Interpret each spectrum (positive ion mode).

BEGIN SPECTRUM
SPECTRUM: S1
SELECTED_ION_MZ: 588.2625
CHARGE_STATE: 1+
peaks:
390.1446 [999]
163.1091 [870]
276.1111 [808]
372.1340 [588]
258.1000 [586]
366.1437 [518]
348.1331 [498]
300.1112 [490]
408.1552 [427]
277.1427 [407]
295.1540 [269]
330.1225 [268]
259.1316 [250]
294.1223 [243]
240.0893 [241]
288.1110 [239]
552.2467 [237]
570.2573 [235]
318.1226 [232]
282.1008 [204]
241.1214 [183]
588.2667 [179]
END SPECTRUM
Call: Unknown. Eluted at 0.7 min.

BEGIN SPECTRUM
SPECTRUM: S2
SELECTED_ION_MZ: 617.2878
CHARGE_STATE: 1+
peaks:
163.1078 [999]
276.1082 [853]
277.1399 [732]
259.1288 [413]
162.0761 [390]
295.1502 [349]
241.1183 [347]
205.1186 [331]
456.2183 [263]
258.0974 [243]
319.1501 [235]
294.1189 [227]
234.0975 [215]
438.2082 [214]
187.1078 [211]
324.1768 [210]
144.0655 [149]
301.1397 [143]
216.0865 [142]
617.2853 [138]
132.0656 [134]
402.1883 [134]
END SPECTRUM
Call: Assigned ions: 277.1399 C11H21N2O6+, 276.1082 C11H18NO7+, 163.1078 C6H15N2O3+. Ion C23H45N4O15+, likely [M+H]+ of C23H44N4O15; structure open. Likely class: Organooxygen compounds. Confidence 0.97. Eluted at 0.7 min.
Candidates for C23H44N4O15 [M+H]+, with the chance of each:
- 6'''-Hydroxyparmomomycin, NC1CC(N)C(OC2OC(CO)C(O)C(O)C2N)C(OC2OC(CO)C(OC3OC(CO)C(O)C(O)C3N)C2O)C1O (0.18)
- something else (0.82)

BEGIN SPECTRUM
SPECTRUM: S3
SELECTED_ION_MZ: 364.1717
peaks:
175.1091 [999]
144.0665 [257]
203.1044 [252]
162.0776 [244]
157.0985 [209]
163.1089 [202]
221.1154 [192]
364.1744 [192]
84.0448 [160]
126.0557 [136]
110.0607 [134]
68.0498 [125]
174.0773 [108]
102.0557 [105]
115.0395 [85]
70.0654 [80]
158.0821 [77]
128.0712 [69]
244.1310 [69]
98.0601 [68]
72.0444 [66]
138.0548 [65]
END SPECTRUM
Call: Low-mass fragments fit 174.0773 C8H8N5+, 162.0776 C7H8N5+, 128.0712 C6H10NO2+, 115.0395 C5H7O3+, 110.0607 C6H8NO+, 84.0448 C4H6NO+, 70.0654 C4H8N+, 68.0498 C4H6N+. Eluted at 0.7 min.

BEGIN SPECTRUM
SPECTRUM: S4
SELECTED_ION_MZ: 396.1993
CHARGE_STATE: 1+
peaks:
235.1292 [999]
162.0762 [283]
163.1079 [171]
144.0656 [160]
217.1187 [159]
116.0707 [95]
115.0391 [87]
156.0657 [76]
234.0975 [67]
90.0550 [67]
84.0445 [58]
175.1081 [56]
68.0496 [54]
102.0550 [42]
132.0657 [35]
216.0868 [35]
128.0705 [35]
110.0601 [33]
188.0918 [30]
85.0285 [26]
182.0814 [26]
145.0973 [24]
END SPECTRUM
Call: Low-mass fragments fit 163.1079 C6H15N2O3+, 162.0762 C6H12NO4+, 156.0657 C7H10NO3+, 144.0656 C6H10NO3+, 116.0707 C5H10NO2+, 115.0391 C5H7O3+, 90.0550 C3H8NO2+, 84.0445 C4H6NO+. Formula candidates: C15H30N3O9+ (score 0.13, explains 100%). Eluted at 0.7 min.

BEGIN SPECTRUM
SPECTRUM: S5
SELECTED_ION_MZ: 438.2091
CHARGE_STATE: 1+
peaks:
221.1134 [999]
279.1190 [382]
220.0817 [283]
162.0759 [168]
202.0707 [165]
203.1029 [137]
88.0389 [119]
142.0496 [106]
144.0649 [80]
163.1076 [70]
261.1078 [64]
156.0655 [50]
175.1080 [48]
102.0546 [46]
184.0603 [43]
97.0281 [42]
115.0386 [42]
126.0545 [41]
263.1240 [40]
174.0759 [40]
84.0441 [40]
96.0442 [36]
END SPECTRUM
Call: Main product ions: 279.1190 C10H19N2O7+, 221.1134 C8H17N2O5+, 220.0817 C8H14NO6+. Ion formula probably C17H32N3O10+. Confidence 0.56. Eluted at 0.7 min.

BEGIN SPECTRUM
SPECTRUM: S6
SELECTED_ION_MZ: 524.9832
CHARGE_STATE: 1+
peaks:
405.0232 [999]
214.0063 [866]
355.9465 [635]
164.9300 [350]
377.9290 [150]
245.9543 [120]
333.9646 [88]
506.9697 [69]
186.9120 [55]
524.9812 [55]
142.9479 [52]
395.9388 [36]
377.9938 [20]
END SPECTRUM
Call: Likely inorganic or metal-containing ion. Confidence 0.65. Eluted at 0.8 min.

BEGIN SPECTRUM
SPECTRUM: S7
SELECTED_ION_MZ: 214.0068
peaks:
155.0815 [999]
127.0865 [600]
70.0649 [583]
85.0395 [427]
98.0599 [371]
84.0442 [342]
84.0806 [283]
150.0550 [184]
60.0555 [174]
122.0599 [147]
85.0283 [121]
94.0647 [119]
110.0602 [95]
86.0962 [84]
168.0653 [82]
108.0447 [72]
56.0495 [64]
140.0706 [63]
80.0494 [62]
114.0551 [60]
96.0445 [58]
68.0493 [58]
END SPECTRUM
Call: No confident match or formula. Eluted at 0.8 min.

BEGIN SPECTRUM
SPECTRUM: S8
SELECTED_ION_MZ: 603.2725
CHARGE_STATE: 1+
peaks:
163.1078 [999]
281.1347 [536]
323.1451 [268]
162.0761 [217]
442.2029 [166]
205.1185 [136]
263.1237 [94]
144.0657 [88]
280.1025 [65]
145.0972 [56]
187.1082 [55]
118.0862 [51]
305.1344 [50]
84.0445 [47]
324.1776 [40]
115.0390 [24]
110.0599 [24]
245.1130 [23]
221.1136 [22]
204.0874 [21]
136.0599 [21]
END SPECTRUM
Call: Low-mass fragments fit 163.1078 C6H15N2O3+, 162.0761 C6H12NO4+, 145.0972 C6H13N2O2+, 144.0657 C6H10NO3+, 118.0862 C5H12NO2+. Eluted at 0.7 min.

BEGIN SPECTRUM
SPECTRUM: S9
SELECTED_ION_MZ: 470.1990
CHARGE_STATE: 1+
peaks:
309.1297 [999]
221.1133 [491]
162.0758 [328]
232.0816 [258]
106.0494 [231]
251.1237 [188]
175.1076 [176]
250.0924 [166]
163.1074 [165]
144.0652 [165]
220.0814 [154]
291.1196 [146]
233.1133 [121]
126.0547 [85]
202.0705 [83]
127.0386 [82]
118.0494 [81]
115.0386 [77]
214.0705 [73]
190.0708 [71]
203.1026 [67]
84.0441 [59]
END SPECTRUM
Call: Peaks explained: 309.1297 C11H21N2O8+, 232.0816 C9H14NO6+, 221.1133 C8H17N2O5+, 162.0758 C6H12NO4+. Ion formula probably C17H32N3O12+. Confidence 0.72. Eluted at 0.7 min.

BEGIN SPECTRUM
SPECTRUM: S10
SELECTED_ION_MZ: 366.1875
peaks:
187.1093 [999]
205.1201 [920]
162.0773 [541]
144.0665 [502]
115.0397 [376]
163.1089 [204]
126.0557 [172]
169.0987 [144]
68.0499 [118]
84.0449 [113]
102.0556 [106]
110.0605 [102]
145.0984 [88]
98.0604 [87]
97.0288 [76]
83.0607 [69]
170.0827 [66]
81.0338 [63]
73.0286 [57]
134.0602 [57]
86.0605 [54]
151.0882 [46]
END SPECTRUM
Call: Main product ions: 144.0665 C6H10NO3+, 126.0557 C6H8NO2+, 115.0397 C5H7O3+. Ion C14H28N3O8+, likely [M+H]+ of C14H27N3O8; structure open. Confidence 0.93. Eluted at 0.7 min.

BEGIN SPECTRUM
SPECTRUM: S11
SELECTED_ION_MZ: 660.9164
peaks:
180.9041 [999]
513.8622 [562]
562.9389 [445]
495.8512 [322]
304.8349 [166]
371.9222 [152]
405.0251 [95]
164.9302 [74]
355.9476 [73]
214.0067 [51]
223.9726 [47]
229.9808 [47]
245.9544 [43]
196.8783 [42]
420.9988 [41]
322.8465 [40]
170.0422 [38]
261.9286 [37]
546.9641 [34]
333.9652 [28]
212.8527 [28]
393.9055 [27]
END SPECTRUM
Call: Likely inorganic or metal-containing ion. Confidence 0.65. Eluted at 0.8 min.

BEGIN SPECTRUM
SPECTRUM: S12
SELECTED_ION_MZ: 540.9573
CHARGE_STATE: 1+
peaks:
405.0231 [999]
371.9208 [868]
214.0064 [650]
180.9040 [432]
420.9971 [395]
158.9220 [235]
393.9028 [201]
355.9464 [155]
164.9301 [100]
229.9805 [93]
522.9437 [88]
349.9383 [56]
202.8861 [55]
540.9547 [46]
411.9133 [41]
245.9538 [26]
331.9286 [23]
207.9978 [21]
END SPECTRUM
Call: Likely inorganic or metal-containing ion. Confidence 0.80. Eluted at 0.8 min.

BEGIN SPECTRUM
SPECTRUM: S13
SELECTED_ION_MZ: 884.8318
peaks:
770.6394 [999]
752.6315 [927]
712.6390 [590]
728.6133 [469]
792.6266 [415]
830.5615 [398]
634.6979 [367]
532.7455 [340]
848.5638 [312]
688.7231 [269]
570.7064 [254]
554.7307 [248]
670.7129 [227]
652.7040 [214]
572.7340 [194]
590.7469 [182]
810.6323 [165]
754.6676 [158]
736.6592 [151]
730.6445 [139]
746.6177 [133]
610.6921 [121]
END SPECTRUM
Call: Likely salt cluster ion: C12H23O24S2PNa7K2+. This scan alone may not settle the call. Confidence 0.78. Eluted at 0.8 min.

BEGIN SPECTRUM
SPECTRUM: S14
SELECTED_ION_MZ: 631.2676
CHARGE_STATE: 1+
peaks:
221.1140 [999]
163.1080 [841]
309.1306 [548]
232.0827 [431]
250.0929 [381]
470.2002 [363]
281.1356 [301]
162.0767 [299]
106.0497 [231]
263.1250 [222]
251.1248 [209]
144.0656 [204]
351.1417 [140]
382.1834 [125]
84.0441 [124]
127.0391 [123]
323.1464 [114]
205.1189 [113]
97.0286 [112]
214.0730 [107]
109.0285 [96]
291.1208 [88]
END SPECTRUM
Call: Low-mass fragments fit 163.1080 C6H15N2O3+, 144.0656 C6H10NO3+, 127.0391 C6H7O3+, 109.0285 C6H5O2+, 106.0497 C3H8NO3+, 97.0286 C5H5O2+, 84.0441 C4H6NO+. Eluted at 0.7 min.

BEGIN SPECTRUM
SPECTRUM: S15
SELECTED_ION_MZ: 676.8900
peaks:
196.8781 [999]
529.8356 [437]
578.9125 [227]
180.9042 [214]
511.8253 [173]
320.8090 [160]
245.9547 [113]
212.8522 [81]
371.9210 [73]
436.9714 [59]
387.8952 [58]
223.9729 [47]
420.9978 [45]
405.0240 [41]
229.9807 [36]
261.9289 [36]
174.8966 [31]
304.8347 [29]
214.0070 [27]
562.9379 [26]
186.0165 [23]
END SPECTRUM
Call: Likely inorganic or metal-containing ion. Confidence 0.65. Eluted at 0.8 min.

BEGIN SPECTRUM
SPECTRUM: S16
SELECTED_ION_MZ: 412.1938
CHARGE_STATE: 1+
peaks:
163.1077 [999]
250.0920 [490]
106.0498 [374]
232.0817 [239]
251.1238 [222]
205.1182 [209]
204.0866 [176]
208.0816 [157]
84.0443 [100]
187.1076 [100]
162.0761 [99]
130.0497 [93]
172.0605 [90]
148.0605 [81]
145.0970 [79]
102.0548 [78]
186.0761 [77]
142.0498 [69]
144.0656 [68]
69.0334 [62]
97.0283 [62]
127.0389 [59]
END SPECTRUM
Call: Low-mass fragments fit 163.1077 C6H15N2O3+, 162.0761 C6H12NO4+, 148.0605 C5H10NO4+, 145.0970 C6H13N2O2+, 130.0497 C5H8NO3+, 106.0498 C3H8NO3+, 102.0548 C4H8NO2+, 84.0443 C4H6NO+. Eluted at 0.7 min.

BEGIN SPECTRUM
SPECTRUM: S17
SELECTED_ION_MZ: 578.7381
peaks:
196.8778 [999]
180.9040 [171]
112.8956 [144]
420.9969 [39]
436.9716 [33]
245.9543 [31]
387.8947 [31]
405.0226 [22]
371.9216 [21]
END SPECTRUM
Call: Likely inorganic or metal-containing ion. Confidence 0.65. Eluted at 0.8 min.

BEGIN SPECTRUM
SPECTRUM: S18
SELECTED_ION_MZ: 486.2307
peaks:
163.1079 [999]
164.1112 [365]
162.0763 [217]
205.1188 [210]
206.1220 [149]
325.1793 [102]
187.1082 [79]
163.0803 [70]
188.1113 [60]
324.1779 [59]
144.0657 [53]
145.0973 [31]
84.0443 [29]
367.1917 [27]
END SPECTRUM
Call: Main product ions: 205.1188 C8H17N2O4+, 187.1082 C8H15N2O3+, 163.1079 C6H15N2O3+, 162.0763 C6H12NO4+. Ion C18H36N3O12+, likely [M+H]+ of C18H35N3O12; structure open. Likely class: Organooxygen compounds. Confidence 0.89. Eluted at 0.7 min.
Candidates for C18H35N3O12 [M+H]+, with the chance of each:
- kanamycin X, NC1CC(N)C(OC2OC(CO)C(O)C(O)C2O)C(O)C1OC1OC(CO)C(O)C(N)C1O (0.06)
- NCC1OC(OC2C(N)CC(N)C(OC3OC(CO)C(O)C(O)C3O)C2O)C(O)C(O)C1O (0.06)
- something else (0.88)

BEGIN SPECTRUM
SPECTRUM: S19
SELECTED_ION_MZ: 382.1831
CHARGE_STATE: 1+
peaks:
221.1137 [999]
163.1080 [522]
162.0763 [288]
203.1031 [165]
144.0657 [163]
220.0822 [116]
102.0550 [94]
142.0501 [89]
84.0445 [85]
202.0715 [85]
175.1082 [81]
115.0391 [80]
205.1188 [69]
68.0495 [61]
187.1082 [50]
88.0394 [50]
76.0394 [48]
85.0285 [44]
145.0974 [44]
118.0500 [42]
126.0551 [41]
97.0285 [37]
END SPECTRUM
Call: Peaks explained: 221.1137 C8H17N2O5+, 163.1080 C6H15N2O3+, 162.0763 C6H12NO4+. Ion formula probably C14H28N3O9+. Confidence 0.65. Eluted at 0.7 min.

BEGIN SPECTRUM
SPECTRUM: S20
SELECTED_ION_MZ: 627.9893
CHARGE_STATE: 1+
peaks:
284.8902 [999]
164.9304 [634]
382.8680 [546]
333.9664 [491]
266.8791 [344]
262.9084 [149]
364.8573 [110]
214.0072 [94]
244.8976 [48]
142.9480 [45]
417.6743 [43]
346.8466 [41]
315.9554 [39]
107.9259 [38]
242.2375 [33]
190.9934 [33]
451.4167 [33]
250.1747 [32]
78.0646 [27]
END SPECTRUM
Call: Likely inorganic or metal-containing ion. Confidence 0.80. Eluted at 0.8 min.

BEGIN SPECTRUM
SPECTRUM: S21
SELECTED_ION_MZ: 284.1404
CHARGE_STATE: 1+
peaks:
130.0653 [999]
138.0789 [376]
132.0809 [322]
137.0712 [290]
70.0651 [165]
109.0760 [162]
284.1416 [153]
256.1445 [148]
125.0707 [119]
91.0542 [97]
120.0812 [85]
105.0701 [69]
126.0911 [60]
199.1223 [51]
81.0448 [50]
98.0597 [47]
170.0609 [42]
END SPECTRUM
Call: Losses from the precursor: CO to 256.1445. Assigned ions: 137.0712 C7H9N2O+, 132.0809 C9H10N+, 130.0653 C9H8N+. Tentatively cyclo(L-Trp-L-Pro), O=C1NC(Cc2c[nH]c3ccccc23)C(=O)N2CCCC12 or a related isomer (C16H17N3O2, [M+H]+). Likely class: Carboxylic acids and derivatives. Confidence 0.56. Eluted at 0.6 min.
Candidates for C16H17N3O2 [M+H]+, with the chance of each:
- cyclo(L-Trp-L-Pro), O=C1NC(Cc2c[nH]c3ccccc23)C(=O)N2CCCC12 (0.56)
- something else (0.44)

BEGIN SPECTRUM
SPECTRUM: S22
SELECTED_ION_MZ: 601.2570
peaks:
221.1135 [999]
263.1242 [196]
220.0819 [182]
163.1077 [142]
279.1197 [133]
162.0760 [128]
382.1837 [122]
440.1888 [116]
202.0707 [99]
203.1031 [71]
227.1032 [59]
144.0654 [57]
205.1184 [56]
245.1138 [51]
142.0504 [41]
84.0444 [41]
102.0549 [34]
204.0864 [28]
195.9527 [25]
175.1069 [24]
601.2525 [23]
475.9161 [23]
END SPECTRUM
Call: Low-mass fragments fit 163.1077 C6H15N2O3+, 144.0654 C6H10NO3+. Formula candidates: C22H41N4O15+ (score 0.48, explains 95%). Eluted at 0.7 min.

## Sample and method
Sample origin: Escherichia coli
Acquired on: Orbitrap ID-X
Study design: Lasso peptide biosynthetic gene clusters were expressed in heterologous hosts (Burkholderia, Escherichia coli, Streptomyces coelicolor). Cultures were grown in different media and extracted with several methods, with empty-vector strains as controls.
Method: Orbitrap ID-X LC-MS/MS
Medium: M20
Extract: XAD resin
Project: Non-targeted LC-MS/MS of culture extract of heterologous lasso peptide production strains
